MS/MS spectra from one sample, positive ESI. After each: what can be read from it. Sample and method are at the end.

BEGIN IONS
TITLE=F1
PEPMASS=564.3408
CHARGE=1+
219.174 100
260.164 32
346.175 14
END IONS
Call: Tentative formulas, best first: C33H46N3O5+ (100% of fragment height). Retention 2467 s.

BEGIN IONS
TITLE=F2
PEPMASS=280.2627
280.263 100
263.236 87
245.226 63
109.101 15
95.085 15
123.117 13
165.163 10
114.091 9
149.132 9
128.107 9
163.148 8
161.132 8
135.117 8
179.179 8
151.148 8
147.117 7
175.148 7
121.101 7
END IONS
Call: Tentatively the lipid FA 18:2 amide (C18H33NO, [M+H]+). Estimated probability 0.64. Retention 2540 s.
Fragment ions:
- m/z 95.085 C7H11+
- m/z 109.101 C8H13+
- m/z 114.091 C6H12NO+
- m/z 121.101 C9H13+
- m/z 123.117 C9H15+
- m/z 128.107 C7H14NO+
- m/z 135.117 C10H15+
- m/z 147.117 C11H15+
- m/z 149.132 C11H17+
- m/z 151.148 C11H19+
- m/z 163.148 C12H19+
- m/z 165.163 C12H21+
- m/z 179.179 C13H23+
- m/z 245.226 C18H29+ (loss of H2O + NH3)
- m/z 263.236 C18H31O+ (loss of NH3)
- m/z 280.263 precursor

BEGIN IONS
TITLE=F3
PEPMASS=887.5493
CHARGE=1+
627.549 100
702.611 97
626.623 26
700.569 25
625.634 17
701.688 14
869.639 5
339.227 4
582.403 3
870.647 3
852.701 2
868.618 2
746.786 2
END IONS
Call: Tentatively the lipid PI 38:5 (C47H81O13P, [M+H]+). What was isolated is the M+2 isotope of that ion. Estimated probability 0.59. Retention 2718 s.

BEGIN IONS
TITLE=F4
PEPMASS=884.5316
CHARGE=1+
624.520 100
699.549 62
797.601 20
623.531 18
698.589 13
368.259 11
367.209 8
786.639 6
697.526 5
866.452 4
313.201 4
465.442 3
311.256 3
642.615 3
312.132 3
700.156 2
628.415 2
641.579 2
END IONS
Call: Tentative composition C47H80O13P+. What was isolated is the M+1 isotope of that ion. Retention 2535 s.

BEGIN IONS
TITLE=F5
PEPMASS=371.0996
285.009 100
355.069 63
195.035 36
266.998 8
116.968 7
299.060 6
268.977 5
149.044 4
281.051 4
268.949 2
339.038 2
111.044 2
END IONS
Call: Likely siloxane background ion. Estimated probability 0.95. Retention 2672 s.

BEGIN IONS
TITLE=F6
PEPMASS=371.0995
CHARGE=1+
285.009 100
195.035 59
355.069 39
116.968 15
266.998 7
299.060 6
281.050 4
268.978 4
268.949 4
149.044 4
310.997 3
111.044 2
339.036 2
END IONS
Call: Likely siloxane background ion. Estimated probability 0.95. Retention 2548 s.

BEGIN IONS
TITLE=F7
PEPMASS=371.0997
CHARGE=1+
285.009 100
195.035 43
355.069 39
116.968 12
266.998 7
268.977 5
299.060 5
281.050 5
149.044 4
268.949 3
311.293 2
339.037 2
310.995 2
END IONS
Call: Likely siloxane background ion. Estimated probability 0.95. Retention 2612 s.

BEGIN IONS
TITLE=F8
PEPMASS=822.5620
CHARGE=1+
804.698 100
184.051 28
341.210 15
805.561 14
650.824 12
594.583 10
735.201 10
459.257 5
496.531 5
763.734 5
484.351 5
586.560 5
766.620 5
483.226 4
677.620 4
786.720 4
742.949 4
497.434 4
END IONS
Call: Tentative composition C46H81NO9P+. This scan alone may not settle the call. Retention 2599 s.

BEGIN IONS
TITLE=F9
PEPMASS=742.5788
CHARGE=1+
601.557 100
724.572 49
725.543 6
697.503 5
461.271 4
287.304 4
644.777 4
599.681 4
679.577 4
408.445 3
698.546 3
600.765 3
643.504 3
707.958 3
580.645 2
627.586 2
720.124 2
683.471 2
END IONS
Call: C42H80NO9+; most likely C42H79NO9 as [M+H]+. No structure assigned. Estimated probability 0.74. Retention 2484 s.
Fragment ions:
- m/z 601.557 C40H73O3+
- m/z 724.572 C42H78NO8+ (loss of H2O)

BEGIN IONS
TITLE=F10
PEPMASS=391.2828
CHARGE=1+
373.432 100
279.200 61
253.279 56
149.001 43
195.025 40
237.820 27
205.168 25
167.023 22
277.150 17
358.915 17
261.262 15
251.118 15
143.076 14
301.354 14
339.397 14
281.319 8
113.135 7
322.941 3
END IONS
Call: Tentative composition C24H39O4+. This scan alone may not settle the call. Much of the strong signal is not assigned to this ion. Retention 2472 s.

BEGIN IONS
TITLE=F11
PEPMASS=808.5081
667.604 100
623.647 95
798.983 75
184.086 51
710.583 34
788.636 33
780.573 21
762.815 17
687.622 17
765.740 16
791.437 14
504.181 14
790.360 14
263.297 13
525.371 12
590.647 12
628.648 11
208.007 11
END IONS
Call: Composition C44H75NO10P+; not identified further. This scan alone may not settle the call. Much of the strong signal is not assigned to this ion. Retention 2756 s.

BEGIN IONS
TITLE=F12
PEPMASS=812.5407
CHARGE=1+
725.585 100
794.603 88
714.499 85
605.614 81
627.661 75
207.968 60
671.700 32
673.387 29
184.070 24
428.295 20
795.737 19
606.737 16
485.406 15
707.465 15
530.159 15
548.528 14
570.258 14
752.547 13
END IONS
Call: Tentative composition C44H79NO10P+. Retention 2493 s.

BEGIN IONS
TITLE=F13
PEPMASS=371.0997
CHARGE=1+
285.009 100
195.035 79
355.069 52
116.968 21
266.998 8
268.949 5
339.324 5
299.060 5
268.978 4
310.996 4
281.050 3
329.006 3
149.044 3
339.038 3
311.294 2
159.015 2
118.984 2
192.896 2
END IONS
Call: Likely siloxane background ion. Estimated probability 0.95. Retention 2481 s.

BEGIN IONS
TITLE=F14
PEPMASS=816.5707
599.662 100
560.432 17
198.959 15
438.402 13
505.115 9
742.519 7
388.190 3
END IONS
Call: Tentative composition C44H83NO10P+. This scan alone may not settle the call. Retention 2737 s.

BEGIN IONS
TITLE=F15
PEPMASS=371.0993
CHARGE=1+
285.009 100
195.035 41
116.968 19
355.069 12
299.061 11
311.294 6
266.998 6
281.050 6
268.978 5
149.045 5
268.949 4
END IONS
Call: Likely siloxane background ion. Estimated probability 0.95. Retention 2752 s.

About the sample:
Species: Mus musculus
Acquired on: LTQ Orbitrap Velos
Material: brain cortex
Time: 2 days
Extract: MPLEx chloroform/methanol, lipid phase
Treatment: mock (PBS)
Strain: C57BL/6J
Method: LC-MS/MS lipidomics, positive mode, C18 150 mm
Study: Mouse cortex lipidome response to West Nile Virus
